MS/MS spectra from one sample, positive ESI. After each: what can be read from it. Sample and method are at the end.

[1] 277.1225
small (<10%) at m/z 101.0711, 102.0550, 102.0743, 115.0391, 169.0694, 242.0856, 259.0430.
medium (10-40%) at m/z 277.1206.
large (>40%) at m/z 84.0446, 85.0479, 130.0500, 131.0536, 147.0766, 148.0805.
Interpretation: [M+H]+ of C10H17N3O6; probably gamma-Glutamylglutamine, NC(=O)CCC(NC(=O)CCC(N)C(=O)O)C(=O)O or a near isomer. Likely class: Carboxylic acids and derivatives. What was isolated is the M+1 isotope of that ion. Estimated probability 0.74. Elutes at 96 s.

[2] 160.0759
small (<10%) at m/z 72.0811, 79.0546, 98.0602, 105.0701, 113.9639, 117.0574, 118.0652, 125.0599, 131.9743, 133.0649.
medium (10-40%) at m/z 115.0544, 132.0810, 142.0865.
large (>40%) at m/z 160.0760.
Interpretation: C10H10NO+; most likely C10H9NO as [M+H]+. No structure assigned. Elutes at 130 s.

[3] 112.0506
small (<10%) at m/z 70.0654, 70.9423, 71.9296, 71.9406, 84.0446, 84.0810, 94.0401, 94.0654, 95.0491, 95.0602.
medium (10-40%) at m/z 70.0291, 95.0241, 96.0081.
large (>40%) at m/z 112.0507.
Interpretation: Likely Cytosine, N=c1ccnc(O)[nH]1 (C4H5N3O, [M+H]+). Likely class: Diazines. Estimated probability 0.72. Elutes at 123 s.
Structure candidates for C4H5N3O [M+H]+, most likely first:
- Cytosine, N=c1ccnc(O)[nH]1 72%
- Isocytosine, Nc1nc(=O)cc[nH]1 4%
- not listed 24%
Peaks:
- 70.0291 C3H4NO+ (loss of CH2N2)
- 94.0401 C4H4N3+ (loss of H2O)
- 95.0241 C4H3N2O+ (loss of NH3)
- 112.0507 C4H6N3O+ (precursor)

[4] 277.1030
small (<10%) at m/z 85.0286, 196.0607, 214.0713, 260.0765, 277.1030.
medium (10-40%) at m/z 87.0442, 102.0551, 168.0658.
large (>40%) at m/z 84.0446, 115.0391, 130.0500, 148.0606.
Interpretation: Likely .gamma.-Glutamyl-L-glutamic Acid, NC(CCC(=O)NC(CCC(=O)O)C(=O)O)C(=O)O (C10H16N2O7, [M+H]+). Likely class: Carboxylic acids and derivatives. Estimated probability 0.83. Elutes at 110 s.
Structure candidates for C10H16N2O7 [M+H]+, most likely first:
- .gamma.-Glutamyl-L-glutamic Acid, NC(CCC(=O)NC(CCC(=O)O)C(=O)O)C(=O)O 83%
- Glu-glu, NC(CCC(=O)O)C(=O)NC(CCC(=O)O)C(=O)O 5%
- not listed 12%
Peaks:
- 84.0446 C4H6NO+
- 85.0286 C4H5O2+
- 87.0442 C4H7O2+
- 102.0551 C4H8NO2+ from *CCC(N)C(=O)O
- 115.0391 C5H7O3+
- 130.0500 C5H8NO3+ from *C(=O)CCC(N)C(=O)O
- 148.0606 C5H10NO4+ from *NC(CCC(=O)O)C(=O)O
- 168.0658 C8H10NO3+
- 214.0713 C9H12NO5+ (loss of CH5NO2)
- 260.0765 C10H14NO7+ (loss of NH3)
- 277.1030 C10H17N2O7+ (precursor)

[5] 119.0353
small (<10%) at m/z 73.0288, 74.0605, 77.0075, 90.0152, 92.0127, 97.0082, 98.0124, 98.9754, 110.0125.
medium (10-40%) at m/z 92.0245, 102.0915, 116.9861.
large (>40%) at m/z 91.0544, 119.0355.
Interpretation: Composition C5H3N4+; not identified further. This ion alone may not settle the call. Elutes at 131 s.

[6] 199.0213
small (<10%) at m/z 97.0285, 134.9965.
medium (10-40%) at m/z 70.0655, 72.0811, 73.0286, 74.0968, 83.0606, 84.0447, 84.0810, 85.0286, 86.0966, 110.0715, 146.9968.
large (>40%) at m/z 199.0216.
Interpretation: Low-mass fragments fit 97.0285 C5H5O2+, 85.0286 C4H5O2+, 73.0286 C3H5O2+. No formula scored well. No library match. Elutes at 102 s.

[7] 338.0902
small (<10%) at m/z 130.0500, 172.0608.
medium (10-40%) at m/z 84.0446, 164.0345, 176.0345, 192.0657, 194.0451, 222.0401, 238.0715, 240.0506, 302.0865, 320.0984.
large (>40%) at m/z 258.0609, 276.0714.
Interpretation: Tentative formulas, best first: C12H20NO8S+ (95% of fragment height). If C12H20NO8S+: main product ions: 302.0865 C12H16NO8+, 276.0714 C10H14NO8+, 258.0609 C10H12NO7+, 240.0506 C10H10NO6+, 238.0715 C11H12NO5+, 222.0401 C10H8NO5+, 194.0451 C9H8NO4+, 192.0657 C10H10NO3+, 176.0345 C9H6NO3+, 172.0608 C7H10NO4+, 164.0345 C8H6NO3+, 130.0500 C5H8NO3+, 84.0446 C4H6NO+. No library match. Elutes at 100 s.

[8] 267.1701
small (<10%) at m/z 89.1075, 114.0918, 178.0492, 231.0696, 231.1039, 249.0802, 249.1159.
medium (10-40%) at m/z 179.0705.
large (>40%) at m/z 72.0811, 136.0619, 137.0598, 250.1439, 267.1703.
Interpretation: [M+H]+ of C14H22N2O3; a weak lead is COc1cc(CCC(=O)NCCCCN)ccc1O or something close to it. Likely class: Phenols. Estimated probability 0.53. Elutes at 95 s.
Structure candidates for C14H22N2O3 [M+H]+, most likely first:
- COc1cc(CCC(=O)NCCCCN)ccc1O 44%
- not listed 56%
Peaks:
- 72.0811 C4H10N+
- 137.0598 C8H9O2+
- 179.0705 C10H11O3+ (loss of C4H12N2)
- 250.1439 C14H20NO3+ (loss of NH3)
- 267.1703 C14H23N2O3+ (precursor)

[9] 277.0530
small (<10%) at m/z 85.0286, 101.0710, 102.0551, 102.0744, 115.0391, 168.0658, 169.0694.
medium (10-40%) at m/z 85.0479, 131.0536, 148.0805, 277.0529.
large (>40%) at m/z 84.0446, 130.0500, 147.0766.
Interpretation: Composition C8H14NaO9+; not identified further. A better scan would help confirm this. Some main peaks are unassigned, so the spectrum may be mixed. Elutes at 97 s.

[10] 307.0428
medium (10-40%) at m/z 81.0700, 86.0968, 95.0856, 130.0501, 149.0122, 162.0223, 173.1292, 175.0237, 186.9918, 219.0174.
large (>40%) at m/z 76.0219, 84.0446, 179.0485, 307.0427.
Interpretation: Low-mass fragments fit 130.0501 C5H8NO3+, 95.0856 C7H11+, 86.0968 C5H12N+, 84.0446 C4H6NO+, 81.0700 C6H9+. Often a marker: 86.0968 (leucine or isoleucine immonium), 84.0446 (glutamate or glutamine fragment); isomers are possible. No formula scored well. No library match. Elutes at 120 s.

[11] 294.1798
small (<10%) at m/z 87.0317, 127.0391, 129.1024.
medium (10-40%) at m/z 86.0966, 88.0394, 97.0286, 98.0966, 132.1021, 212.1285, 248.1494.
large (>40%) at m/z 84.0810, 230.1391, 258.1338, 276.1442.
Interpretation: C15H24N3O3+; most likely C15H23N3O3 as [M+H]+. No structure assigned. Elutes at 130 s.

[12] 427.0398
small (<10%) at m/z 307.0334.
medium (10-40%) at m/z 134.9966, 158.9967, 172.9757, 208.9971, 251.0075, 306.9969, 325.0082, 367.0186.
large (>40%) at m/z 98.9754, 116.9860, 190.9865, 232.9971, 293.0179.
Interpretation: Precursor loses C2H4O2 to 367.0186, C6H8O6 to 251.0075. Tentative formulas, best first: C11H15N4O12S+ (100% of fragment height). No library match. Elutes at 101 s.

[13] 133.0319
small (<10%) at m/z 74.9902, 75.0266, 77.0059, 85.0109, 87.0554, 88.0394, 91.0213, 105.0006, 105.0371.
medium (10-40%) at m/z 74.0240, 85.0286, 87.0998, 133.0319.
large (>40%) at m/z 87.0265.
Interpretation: C5H9O2S+; most likely C5H8O2S as [M+H]+. No structure assigned. Estimated probability 0.89. Elutes at 97 s.
Structure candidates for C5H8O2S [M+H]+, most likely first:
- 3-methylsulfanyloxolan-2-one, CSC1CCOC1=O 31%
- not listed 69%
Peaks:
- 85.0109 C4H5S+ (loss of CH4O2)
- 85.0286 C4H5O2+ (loss of CH4S)
- 87.0265 C4H7S+ (loss of CH2O2)
- 105.0006 C3H5O2S+ (loss of C2H4)
- 105.0371 C4H9OS+ (loss of CO)
- 133.0319 C5H9O2S+ (precursor)

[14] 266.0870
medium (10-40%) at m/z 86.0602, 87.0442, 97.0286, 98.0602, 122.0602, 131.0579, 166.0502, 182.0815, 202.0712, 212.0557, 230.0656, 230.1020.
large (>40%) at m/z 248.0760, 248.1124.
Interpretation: C9H16NO8+; most likely C9H15NO8 as [M+H]+. No structure assigned. Likely class: Carboxylic acids and derivatives. Estimated probability 0.93. Elutes at 99 s.
Structure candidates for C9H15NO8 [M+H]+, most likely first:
- O=C(O)CC(NCC(=O)C(O)C(O)CO)C(=O)O (in silico) 12%
- not listed 88%
Peaks:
- 86.0602 C4H8NO+
- 87.0442 C4H7O2+
- 97.0286 C5H5O2+
- 98.0602 C5H8NO+
- 122.0602 C7H8NO+
- 166.0502 C8H8NO3+
- 202.0712 C8H12NO5+ (loss of CH2O2 + H2O)
- 212.0557 C9H10NO5+ (loss of 3 H2O)
- 230.0656 C9H12NO6+ (loss of 2 H2O)
- 248.0760 C9H14NO7+ (loss of H2O)

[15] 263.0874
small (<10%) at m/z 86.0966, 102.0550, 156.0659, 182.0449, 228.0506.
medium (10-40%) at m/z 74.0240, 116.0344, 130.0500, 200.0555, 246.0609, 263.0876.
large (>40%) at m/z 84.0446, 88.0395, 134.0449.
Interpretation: Tentatively Glutamylaspartate, NC(CCC(=O)NC(CC(=O)O)C(=O)O)C(=O)O (C9H14N2O7, [M+H]+). Likely class: Carboxylic acids and derivatives. Estimated probability 0.67. Elutes at 117 s.
Structure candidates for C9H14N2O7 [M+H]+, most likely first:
- Glutamylaspartate, NC(CCC(=O)NC(CC(=O)O)C(=O)O)C(=O)O 67%
- not listed 33%
Peaks:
- 74.0240 C2H4NO2+
- 84.0446 C4H6NO+
- 88.0395 C3H6NO2+
- 116.0344 C4H6NO3+
- 130.0500 C5H8NO3+
- 134.0449 C4H8NO4+
- 156.0659 C7H10NO3+
- 182.0449 C8H8NO4+ (loss of CH7NO3)
- 200.0555 C8H10NO5+ (loss of CH5NO2)
- 246.0609 C9H12NO7+ (loss of NH3)
- 263.0876 C9H15N2O7+ (precursor)

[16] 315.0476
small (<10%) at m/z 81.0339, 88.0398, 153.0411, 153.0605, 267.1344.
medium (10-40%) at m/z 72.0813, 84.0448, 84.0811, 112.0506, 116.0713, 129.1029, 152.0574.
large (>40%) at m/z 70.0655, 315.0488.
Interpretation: Low-mass fragments fit 116.0713 C5H10NO2+, 112.0506 C4H6N3O+, 88.0398 C3H6NO2+, 84.0811 C5H10N+, 84.0448 C4H6NO+, 81.0339 C5H5O+, 72.0813 C4H10N+, 70.0655 C4H8N+. Often a marker: 84.0811 (lysine or pipecolate immonium), 84.0448 (glutamate or glutamine fragment), 70.0655 (proline immonium); isomers are possible. No formula scored well. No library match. Elutes at 107 s.

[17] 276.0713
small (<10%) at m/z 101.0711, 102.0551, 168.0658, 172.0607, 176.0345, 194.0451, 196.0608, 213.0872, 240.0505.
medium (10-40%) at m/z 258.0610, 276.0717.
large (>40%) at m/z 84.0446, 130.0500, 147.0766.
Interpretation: C10H14NO8+; most likely C10H13NO8 as [M+H]+. No structure assigned. Likely class: Carboxylic acids and derivatives. Estimated probability 0.82. Elutes at 100 s.
Structure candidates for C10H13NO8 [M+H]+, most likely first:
- O=C(O)CCC(=O)C(=O)NC(CCC(=O)O)C(=O)O (in silico) 8%
- O=C(O)CCC(NC(=O)CCC(=O)C(=O)O)C(=O)O (in silico) 8%
- not listed 84%
Peaks:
- 84.0446 C4H6NO+
- 102.0551 C4H8NO2+
- 130.0500 C5H8NO3+
- 168.0658 C8H10NO3+
- 176.0345 C9H6NO3+
- 194.0451 C9H8NO4+ (loss of CH6O4)
- 240.0505 C10H10NO6+ (loss of 2 H2O)
- 258.0610 C10H12NO7+ (loss of H2O)
- 276.0717 C10H14NO8+ (precursor)

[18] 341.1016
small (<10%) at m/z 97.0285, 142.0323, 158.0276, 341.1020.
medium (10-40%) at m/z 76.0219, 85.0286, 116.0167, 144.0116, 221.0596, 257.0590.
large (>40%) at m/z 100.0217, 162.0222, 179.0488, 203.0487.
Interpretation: C11H21N2O8S+; most likely C11H20N2O8S as [M+H]+. No structure assigned. Likely class: Carboxylic acids and derivatives. Estimated probability 0.78. Elutes at 95 s.
Peaks:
- 76.0219 C2H6NS+
- 85.0286 C4H5O2+
- 97.0285 C5H5O2+
- 100.0217 C4H6NS+
- 116.0167 C4H6NOS+
- 142.0323 C6H8NOS+
- 144.0116 C5H6NO2S+
- 158.0276 C6H8NO2S+
- 162.0222 C5H8NO3S+
- 179.0488 C5H11N2O3S+
- 203.0487 C7H11N2O3S+
- 221.0596 C7H13N2O4S+
- 257.0590 C10H13N2O4S+ (loss of CH8O4)
- 341.1020 C11H21N2O8S+ (precursor)

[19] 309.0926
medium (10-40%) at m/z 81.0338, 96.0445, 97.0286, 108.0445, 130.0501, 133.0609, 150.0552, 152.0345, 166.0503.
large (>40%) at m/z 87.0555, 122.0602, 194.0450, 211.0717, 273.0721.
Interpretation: C10H17N2O9+; most likely C10H16N2O9 as [M+H]+. No structure assigned. Estimated probability 0.72. Elutes at 113 s.
Structure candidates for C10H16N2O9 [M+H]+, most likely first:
- NC(=O)CC(NC(=O)C1OC(O)C(O)C(O)C1O)C(=O)O (in silico) 15%
- not listed 85%
Peaks:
- 81.0338 C5H5O+
- 87.0555 C3H7N2O+
- 96.0445 C5H6NO+
- 97.0286 C5H5O2+
- 108.0445 C6H6NO+
- 122.0602 C7H8NO+
- 130.0501 C5H8NO3+
- 133.0609 C4H9N2O3+
- 150.0552 C8H8NO2+
- 152.0345 C7H6NO3+
- 166.0503 C8H8NO3+
- 194.0450 C9H8NO4+
- 211.0717 C9H11N2O4+ (loss of CH6O5)
- 273.0721 C10H13N2O7+ (loss of 2 H2O)

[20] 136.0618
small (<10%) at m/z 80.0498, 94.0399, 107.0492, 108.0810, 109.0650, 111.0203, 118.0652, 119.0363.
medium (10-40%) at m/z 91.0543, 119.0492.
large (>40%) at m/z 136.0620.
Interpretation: Composition C5H6N5+; not identified further. Elutes at 108 s.

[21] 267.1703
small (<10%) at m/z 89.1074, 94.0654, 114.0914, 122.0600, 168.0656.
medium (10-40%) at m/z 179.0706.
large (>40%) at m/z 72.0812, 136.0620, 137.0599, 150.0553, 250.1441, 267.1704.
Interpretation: Composition C14H23N2O3+; not identified further. Likely class: Phenols. Estimated probability 1.00. Elutes at 124 s.
Peaks:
- 72.0812 C4H10N+
- 137.0599 C8H9O2+
- 150.0553 C8H8NO2+
- 179.0706 C10H11O3+ (loss of C4H12N2)
- 250.1441 C14H20NO3+ (loss of NH3)
- 267.1704 C14H23N2O3+ (precursor)

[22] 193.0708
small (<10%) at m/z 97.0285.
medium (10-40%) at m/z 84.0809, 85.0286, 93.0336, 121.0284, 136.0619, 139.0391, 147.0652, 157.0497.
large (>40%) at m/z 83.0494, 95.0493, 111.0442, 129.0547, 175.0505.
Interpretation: Precursor loses 2 H2O to 157.0497, CH2O2 to 147.0652, 3 H2O to 139.0391, CH2O2 + H2O to 129.0547. Low-mass fragments fit 136.0619 C5H6N5+, 129.0547 C6H9O3+, 85.0286 C4H5O2+, 83.0494 C5H7O+. No formula scored well. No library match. Elutes at 104 s.

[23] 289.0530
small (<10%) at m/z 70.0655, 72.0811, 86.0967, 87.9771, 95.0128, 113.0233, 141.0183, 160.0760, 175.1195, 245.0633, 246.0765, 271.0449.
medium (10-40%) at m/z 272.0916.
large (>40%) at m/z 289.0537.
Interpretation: Precursor loses CO2 to 245.0633. Low-mass fragments fit 113.0233 C5H5O3+, 95.0128 C5H3O2+, 86.0967 C5H12N+, 72.0811 C4H10N+, 70.0655 C4H8N+. Often a marker: 86.0967 (leucine or isoleucine immonium), 70.0655 (proline immonium); isomers are possible. No formula scored well. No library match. Elutes at 127 s.

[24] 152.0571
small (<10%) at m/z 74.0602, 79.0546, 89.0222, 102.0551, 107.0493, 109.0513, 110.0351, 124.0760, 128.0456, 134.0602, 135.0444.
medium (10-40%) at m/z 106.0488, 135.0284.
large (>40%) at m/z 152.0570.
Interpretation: Composition C5H6N5O+; not identified further. Elutes at 100 s.

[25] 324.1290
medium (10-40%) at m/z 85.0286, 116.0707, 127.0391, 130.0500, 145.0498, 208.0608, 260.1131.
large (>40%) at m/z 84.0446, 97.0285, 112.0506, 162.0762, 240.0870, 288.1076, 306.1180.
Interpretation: C12H22NO9+; most likely C12H21NO9 as [M+H]+. No structure assigned. Estimated probability 0.76. Elutes at 99 s.
Structure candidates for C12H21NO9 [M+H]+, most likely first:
- COC(=O)CCC(NCC(=O)C(O)C(O)C(O)CO)C(=O)O (in silico) 8%
- O=CC(NC(CCCC(=O)O)C(=O)O)C(O)C(O)C(O)CO (in silico) 4%
- not listed 88%
Peaks:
- 84.0446 C4H6NO+
- 85.0286 C4H5O2+
- 97.0285 C5H5O2+
- 116.0707 C5H10NO2+
- 127.0391 C6H7O3+
- 130.0500 C5H8NO3+
- 145.0498 C6H9O4+
- 162.0762 C6H12NO4+
- 208.0608 C10H10NO4+
- 240.0870 C11H14NO5+ (loss of CH8O4)
- 260.1131 C11H18NO6+ (loss of CH2O2 + H2O)
- 288.1076 C12H18NO7+ (loss of 2 H2O)
- 306.1180 C12H20NO8+ (loss of H2O)

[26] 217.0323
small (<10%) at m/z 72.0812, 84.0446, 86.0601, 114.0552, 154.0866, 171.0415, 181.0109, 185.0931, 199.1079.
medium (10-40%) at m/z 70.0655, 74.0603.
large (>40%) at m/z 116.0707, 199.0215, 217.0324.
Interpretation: Precursor loses H2O to 199.0215. No formula scored well. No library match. Elutes at 97 s.

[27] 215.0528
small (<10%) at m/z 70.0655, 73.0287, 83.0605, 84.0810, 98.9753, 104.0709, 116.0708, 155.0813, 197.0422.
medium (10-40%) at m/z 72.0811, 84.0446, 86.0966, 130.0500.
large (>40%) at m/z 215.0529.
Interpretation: Precursor loses H2O to 197.0422. Low-mass fragments fit 84.0446 C4H6NO+, 73.0287 C3H5O2+. Often a marker: 84.0446 (glutamate or glutamine fragment); isomers are possible. Tentative formulas, best first: C5H15N2O3S2+ (75% of fragment height). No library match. Elutes at 103 s.

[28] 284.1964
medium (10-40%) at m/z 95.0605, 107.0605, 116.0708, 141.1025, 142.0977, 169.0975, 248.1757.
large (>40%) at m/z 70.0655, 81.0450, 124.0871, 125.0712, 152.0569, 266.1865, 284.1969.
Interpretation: Ion formula probably C14H26N3O3+. A better scan would help confirm this. Estimated probability 0.86. Elutes at 129 s.
Peaks:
- 70.0655 C4H8N+
- 81.0450 C4H5N2+
- 95.0605 C5H7N2+
- 107.0605 C6H7N2+
- 116.0708 C5H10NO2+
- 124.0871 C6H10N3+
- 125.0712 C6H9N2O+
- 141.1025 C7H13N2O+
- 142.0977 C6H12N3O+
- 169.0975 C8H13N2O2+
- 248.1757 C14H22N3O+ (loss of 2 H2O)
- 266.1865 C14H24N3O2+ (loss of H2O)
- 284.1969 C14H26N3O3+ (precursor)

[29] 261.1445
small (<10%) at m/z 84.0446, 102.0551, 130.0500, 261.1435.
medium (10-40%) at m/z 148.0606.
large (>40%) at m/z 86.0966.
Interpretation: [M+H]+ of C11H20N2O5; a weak lead is Leu-Glu, CC(C)CC(N)C(=O)NC(CCC(=O)O)C(=O)O or something close to it. Likely class: Carboxylic acids and derivatives. Estimated probability 0.58. Elutes at 108 s.
Structure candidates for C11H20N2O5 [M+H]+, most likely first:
- Leu-Glu, CC(C)CC(N)C(=O)NC(CCC(=O)O)C(=O)O 58%
- not listed 42%
Peaks:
- 86.0966 C5H12N+
- 130.0500 C5H8NO3+
- 148.0606 C5H10NO4+
- 261.1435 C11H21N2O5+ (precursor)

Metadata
Species named by the depositors: Solanum lycopersicum
MS platform: Q Exactive
Study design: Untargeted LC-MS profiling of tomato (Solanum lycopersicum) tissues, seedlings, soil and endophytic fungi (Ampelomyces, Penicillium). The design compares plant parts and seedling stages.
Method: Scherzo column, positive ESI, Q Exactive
Extract: methanol-water (1:1)
Title: Tomato Endophyte Positive Mode
Repository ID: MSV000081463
